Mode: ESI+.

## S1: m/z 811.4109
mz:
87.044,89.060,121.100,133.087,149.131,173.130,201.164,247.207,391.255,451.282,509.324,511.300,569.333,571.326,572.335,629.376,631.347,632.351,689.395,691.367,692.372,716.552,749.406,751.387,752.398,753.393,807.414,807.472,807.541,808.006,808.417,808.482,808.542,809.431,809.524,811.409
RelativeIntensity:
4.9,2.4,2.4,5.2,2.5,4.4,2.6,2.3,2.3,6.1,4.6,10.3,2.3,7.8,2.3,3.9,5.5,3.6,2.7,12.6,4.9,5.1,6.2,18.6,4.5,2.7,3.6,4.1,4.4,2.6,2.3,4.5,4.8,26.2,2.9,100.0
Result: Best ion formula, uncertain: C39H64NaO16+. A better scan would help confirm this. Eluted at 6.5 min.

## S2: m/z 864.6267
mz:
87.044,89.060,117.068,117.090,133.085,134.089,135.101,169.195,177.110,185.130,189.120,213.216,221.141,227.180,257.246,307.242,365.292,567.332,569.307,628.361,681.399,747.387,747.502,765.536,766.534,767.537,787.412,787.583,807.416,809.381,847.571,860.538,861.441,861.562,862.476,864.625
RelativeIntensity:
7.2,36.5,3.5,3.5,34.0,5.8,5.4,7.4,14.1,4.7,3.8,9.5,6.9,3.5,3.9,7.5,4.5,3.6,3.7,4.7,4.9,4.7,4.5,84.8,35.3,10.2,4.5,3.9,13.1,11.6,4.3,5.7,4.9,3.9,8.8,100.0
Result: Best ion formula, uncertain: C42H90NO16+. A better scan would help confirm this. Eluted at 6.5 min.

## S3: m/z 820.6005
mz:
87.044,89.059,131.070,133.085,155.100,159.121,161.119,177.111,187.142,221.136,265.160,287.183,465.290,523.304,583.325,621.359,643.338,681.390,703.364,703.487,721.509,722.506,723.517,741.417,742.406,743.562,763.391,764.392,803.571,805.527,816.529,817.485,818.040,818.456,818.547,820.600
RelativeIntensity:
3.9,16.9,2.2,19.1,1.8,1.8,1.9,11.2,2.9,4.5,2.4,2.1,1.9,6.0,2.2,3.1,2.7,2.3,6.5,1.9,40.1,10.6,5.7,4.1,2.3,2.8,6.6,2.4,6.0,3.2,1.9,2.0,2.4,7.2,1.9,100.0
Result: Best ion formula, uncertain: C40H86NO15+. A better scan would help confirm this. Eluted at 6.5 min.

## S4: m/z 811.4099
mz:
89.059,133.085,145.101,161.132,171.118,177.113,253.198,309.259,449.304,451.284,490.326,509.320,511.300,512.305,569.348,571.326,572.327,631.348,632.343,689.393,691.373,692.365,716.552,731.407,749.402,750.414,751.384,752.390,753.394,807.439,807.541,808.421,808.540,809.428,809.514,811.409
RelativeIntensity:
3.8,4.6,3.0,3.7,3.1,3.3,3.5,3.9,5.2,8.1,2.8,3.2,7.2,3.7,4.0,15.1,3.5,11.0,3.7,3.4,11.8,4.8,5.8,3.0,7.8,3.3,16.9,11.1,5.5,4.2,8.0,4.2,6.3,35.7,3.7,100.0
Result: Best ion formula, uncertain: C39H64NaO16+. Eluted at 6.5 min.

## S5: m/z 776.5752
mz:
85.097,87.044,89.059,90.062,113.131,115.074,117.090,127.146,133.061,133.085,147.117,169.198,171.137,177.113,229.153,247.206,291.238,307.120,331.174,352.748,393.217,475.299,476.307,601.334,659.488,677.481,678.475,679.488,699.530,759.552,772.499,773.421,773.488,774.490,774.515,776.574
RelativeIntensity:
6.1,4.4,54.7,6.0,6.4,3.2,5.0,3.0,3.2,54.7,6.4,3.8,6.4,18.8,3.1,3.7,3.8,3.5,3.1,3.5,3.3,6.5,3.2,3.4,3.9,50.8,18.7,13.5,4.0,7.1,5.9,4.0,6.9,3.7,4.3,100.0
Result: Best ion formula, uncertain: C38H82NO14+. Eluted at 6.5 min.

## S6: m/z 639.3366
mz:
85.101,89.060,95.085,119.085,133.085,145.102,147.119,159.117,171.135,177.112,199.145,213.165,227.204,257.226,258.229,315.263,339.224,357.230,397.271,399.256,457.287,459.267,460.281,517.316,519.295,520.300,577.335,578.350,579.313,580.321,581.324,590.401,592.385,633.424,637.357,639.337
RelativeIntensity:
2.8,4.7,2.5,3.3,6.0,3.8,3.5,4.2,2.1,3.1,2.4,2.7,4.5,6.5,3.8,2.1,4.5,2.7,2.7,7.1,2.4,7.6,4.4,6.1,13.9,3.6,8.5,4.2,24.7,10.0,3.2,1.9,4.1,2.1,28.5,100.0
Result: Best ion formula, uncertain: C31H52NaO12+. A better scan would help confirm this. Eluted at 6.5 min.

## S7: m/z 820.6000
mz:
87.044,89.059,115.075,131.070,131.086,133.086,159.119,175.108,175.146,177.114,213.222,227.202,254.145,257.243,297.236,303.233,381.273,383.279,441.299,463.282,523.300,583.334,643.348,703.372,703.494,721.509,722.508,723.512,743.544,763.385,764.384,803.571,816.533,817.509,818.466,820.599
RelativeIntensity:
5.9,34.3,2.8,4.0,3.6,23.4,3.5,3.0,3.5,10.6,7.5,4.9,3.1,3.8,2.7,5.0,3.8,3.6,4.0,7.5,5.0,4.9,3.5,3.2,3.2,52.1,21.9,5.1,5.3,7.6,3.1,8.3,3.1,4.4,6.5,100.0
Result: Best ion formula, uncertain: C40H86NO15+. A better scan would help confirm this. Eluted at 6.5 min.

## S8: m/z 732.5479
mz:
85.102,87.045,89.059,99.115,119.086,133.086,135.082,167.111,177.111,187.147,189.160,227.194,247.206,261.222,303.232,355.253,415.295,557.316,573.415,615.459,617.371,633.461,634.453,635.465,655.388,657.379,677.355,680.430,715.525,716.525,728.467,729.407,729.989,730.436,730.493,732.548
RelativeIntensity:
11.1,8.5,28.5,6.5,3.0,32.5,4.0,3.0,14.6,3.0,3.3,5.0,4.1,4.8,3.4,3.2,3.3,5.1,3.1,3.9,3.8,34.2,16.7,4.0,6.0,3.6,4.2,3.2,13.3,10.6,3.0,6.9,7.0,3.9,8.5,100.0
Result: Best ion formula, uncertain: C36H78NO13+. A better scan would help confirm this. Eluted at 6.5 min.

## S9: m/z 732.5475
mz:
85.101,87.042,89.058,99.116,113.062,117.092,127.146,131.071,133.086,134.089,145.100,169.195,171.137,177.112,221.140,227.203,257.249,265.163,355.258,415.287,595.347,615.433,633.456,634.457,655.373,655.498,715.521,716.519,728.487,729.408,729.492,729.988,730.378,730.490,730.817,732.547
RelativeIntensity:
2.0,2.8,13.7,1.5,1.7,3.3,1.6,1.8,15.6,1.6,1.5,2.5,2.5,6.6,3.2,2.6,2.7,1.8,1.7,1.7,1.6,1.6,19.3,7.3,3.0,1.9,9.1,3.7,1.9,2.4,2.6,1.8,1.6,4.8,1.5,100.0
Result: Best ion formula, uncertain: C36H78NO13+. Eluted at 6.5 min.
Ranked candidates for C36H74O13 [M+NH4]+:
CCCCCCCCCCCCOCCOCCOCCOCCOCCOCCOCCOCCOCCOCCOCCOCCO: 0.39
none of these: 0.61

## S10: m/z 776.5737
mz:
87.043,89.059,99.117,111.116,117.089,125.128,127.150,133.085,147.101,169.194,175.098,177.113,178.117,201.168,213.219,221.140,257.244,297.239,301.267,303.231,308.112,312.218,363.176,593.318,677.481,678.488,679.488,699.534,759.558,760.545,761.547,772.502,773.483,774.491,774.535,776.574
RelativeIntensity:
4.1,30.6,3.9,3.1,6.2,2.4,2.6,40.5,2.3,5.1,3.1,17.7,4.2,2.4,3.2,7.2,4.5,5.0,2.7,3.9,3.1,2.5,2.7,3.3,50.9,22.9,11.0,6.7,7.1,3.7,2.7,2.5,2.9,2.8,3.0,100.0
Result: Best ion formula, uncertain: C38H82NO14+. Eluted at 6.5 min.
Ranked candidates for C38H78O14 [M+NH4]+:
CCCCCCCCCCCCOCCOCCOCCOCCOCCOCCOCCOCCOCCOCCOCCOCCOCCO: 0.49
none of these: 0.51

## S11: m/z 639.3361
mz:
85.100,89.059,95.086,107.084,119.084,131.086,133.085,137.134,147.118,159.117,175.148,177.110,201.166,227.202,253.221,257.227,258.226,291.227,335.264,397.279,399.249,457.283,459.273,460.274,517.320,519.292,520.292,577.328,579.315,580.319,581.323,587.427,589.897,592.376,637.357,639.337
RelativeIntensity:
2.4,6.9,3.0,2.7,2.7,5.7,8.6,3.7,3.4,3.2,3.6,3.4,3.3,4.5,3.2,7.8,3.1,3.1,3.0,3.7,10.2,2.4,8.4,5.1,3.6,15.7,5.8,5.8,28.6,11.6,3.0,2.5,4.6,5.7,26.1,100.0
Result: Best ion formula, uncertain: C31H52NaO12+. A better scan would help confirm this. Eluted at 6.5 min.

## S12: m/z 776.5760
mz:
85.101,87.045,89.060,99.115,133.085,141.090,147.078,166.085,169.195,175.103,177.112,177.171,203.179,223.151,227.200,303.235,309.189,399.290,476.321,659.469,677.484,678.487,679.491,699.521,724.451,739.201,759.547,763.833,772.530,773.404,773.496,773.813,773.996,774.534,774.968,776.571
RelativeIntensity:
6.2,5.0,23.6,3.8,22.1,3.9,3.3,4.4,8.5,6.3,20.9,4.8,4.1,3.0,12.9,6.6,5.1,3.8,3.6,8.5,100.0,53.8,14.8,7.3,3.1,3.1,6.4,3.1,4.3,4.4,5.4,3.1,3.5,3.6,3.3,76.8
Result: Best ion formula, uncertain: C38H82NO14+. A better scan would help confirm this. Eluted at 6.5 min.
Ranked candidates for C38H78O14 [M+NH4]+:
CCCCCCCCCCCCOCCOCCOCCOCCOCCOCCOCCOCCOCCOCCOCCOCCOCCO: 0.13
none of these: 0.87

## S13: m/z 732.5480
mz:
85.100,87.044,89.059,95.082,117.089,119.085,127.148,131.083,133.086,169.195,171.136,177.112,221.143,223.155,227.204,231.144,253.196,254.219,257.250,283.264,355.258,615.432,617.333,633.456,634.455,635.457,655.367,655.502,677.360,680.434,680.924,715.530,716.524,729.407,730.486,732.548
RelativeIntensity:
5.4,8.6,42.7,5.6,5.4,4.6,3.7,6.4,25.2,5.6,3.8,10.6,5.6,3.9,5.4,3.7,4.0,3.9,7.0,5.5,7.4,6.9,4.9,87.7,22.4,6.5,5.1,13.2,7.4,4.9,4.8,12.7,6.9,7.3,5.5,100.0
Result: Best ion formula, uncertain: C36H78NO13+. Eluted at 6.5 min.

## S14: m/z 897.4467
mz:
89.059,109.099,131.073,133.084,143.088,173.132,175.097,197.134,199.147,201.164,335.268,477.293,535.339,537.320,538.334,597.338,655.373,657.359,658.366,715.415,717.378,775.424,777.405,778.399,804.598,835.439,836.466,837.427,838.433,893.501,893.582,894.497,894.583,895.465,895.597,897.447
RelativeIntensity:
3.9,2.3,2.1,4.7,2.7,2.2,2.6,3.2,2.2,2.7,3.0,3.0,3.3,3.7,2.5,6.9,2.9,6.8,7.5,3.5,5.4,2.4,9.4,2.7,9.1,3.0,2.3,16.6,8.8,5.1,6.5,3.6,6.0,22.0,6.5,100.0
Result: Best ion formula, uncertain: C43H70NaO18+. A better scan would help confirm this. Eluted at 6.6 min.

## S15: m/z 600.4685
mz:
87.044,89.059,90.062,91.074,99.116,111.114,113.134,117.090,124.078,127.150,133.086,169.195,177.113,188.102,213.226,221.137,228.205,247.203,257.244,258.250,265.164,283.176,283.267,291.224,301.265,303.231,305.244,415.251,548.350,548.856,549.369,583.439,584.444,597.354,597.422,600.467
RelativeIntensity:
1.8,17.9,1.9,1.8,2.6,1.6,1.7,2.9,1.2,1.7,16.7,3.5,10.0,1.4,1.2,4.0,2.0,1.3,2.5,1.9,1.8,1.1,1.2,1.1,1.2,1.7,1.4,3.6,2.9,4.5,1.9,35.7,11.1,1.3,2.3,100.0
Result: Tentatively Polidocanol, CCCCCCCCCCCCOCCOCCOCCOCCOCCOCCOCCOCCOCCO or a related isomer (C30H62O10, [M+NH4]+). Eluted at 6.6 min.
Ranked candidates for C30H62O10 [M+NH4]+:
Polidocanol, CCCCCCCCCCCCOCCOCCOCCOCCOCCOCCOCCOCCOCCO: 0.54
none of these: 0.46

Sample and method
Organism: Homo sapiens
Instrument: maXis
Study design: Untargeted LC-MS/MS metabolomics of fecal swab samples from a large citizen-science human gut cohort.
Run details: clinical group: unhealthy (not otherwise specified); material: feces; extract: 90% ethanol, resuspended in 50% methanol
Data set: AmericanGut3K dataset
Accession: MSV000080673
